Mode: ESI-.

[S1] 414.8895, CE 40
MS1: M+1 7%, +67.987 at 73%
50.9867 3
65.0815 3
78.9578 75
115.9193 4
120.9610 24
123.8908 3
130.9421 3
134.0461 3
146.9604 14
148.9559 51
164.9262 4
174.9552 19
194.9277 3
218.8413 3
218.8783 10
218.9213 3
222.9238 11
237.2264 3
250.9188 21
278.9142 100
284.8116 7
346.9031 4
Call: Likely inorganic or metal-containing ion. Confidence 0.80. RT 11.5 min.

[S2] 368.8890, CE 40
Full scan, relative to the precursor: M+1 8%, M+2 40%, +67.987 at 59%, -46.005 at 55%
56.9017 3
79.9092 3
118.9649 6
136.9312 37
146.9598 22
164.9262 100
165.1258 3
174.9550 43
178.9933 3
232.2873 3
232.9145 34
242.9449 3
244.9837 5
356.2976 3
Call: Likely inorganic or metal-containing ion. Confidence 0.80. RT 11.5 min.

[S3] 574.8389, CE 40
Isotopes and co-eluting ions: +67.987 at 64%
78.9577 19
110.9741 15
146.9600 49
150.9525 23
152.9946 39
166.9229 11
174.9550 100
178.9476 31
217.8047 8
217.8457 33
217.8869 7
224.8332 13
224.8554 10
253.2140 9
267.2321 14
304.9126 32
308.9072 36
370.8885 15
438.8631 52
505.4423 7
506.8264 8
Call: Likely inorganic or metal-containing ion. Confidence 0.80. RT 11.5 min.

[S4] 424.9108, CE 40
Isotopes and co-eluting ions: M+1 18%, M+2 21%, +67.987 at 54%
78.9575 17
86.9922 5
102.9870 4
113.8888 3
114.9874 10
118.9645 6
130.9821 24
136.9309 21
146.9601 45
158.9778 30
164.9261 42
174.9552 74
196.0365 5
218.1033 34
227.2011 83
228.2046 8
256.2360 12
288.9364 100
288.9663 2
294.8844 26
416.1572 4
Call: Likely inorganic or metal-containing ion. Confidence 0.80. RT 11.5 min.

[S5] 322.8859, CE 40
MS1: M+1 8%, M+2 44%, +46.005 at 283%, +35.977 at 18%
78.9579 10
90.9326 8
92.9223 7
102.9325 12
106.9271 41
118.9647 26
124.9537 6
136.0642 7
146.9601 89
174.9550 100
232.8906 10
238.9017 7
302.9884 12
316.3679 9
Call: Likely inorganic or metal-containing ion. Confidence 0.80. RT 11.5 min.

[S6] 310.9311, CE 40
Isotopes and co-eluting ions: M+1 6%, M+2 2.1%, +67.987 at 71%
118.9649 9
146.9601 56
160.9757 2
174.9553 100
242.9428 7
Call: Likely inorganic or metal-containing ion. Confidence 0.80. RT 11.5 min.

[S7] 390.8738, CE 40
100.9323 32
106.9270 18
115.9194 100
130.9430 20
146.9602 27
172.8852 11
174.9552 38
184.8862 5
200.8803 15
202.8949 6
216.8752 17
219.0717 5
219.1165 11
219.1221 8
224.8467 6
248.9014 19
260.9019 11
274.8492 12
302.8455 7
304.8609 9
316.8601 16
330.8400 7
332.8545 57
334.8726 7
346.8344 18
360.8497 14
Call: Likely inorganic or metal-containing ion. Confidence 0.80. The spectrum may be mixed. RT 11.5 min.

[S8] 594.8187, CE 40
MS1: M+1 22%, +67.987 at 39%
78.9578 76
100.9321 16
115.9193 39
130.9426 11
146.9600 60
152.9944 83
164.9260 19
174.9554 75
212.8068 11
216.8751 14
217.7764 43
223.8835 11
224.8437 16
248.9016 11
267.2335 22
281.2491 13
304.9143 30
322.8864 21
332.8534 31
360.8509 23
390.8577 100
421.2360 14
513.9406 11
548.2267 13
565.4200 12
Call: Likely inorganic or metal-containing ion. Confidence 0.80. RT 11.5 min.

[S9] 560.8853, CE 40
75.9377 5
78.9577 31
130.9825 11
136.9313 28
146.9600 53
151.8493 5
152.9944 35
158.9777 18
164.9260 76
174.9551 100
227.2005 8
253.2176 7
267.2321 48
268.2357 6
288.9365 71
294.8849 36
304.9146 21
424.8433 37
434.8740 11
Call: Likely inorganic or metal-containing ion. Confidence 0.80. The spectrum may be mixed. RT 11.5 min.

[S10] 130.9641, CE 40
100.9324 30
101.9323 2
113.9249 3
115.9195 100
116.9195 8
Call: Likely inorganic or metal-containing ion. Confidence 0.80. The spectrum may be mixed. RT 11.5 min.

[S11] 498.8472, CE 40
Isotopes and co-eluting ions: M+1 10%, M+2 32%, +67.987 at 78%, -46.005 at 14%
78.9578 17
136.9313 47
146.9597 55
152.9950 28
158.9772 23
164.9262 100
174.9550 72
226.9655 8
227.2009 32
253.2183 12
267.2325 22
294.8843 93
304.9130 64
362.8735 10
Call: Likely inorganic or metal-containing ion. Confidence 0.80. RT 11.5 min.

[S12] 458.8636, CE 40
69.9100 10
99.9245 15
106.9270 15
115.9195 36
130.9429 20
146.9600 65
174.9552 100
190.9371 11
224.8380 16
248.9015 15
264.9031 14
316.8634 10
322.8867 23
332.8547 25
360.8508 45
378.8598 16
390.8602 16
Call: Likely inorganic or metal-containing ion. Confidence 0.80. The spectrum may be mixed. RT 11.5 min.

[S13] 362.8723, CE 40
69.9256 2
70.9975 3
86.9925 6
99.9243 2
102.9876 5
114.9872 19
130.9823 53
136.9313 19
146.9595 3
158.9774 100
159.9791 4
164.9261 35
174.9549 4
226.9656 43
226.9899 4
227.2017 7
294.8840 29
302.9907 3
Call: Likely inorganic or metal-containing ion. Confidence 0.80. The spectrum may be mixed. RT 11.5 min.

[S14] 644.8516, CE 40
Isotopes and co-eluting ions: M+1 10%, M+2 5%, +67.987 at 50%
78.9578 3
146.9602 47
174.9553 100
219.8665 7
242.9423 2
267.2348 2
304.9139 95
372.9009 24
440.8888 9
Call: Likely inorganic or metal-containing ion. Confidence 0.80. RT 11.5 min.

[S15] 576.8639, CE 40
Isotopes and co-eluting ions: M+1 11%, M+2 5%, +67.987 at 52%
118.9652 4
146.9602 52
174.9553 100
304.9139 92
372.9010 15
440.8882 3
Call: Likely inorganic or metal-containing ion. Confidence 0.80. RT 11.5 min.

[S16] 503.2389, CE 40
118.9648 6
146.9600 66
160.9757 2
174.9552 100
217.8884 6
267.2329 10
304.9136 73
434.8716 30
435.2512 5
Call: Ion formula probably C22H41NaO9P-. This ion alone may not settle the call. Confidence 0.61. The spectrum may be mixed. RT 11.5 min.
Peaks: m/z 267.2329 C17H31O2-; m/z 435.2512 C21H40O7P- (loss of CHNaO2)

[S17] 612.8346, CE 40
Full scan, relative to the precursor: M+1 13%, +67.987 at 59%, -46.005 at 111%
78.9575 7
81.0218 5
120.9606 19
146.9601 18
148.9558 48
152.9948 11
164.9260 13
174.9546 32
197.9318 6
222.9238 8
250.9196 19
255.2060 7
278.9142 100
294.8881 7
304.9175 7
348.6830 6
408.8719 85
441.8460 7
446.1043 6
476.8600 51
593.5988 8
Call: Likely inorganic or metal-containing ion. Confidence 0.80. RT 11.5 min.

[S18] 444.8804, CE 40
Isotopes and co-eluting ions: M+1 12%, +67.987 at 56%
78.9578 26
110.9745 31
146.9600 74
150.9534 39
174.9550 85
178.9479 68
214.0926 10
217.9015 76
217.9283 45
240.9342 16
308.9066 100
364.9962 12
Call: Likely inorganic or metal-containing ion. Confidence 0.80. RT 11.5 min.

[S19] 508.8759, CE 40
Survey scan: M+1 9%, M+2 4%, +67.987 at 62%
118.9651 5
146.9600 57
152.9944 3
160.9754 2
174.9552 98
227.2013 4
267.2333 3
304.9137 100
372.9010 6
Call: Likely inorganic or metal-containing ion. Confidence 0.80. RT 11.5 min.

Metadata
Source: Edwardsiella tarda
MS platform: Agilent 6470A
Time: 5 h
Treatment: exogenous L-arginine
Strain: ATCC 15947
Material: Bacterial cells
Medium: M9 minimal medium
Sample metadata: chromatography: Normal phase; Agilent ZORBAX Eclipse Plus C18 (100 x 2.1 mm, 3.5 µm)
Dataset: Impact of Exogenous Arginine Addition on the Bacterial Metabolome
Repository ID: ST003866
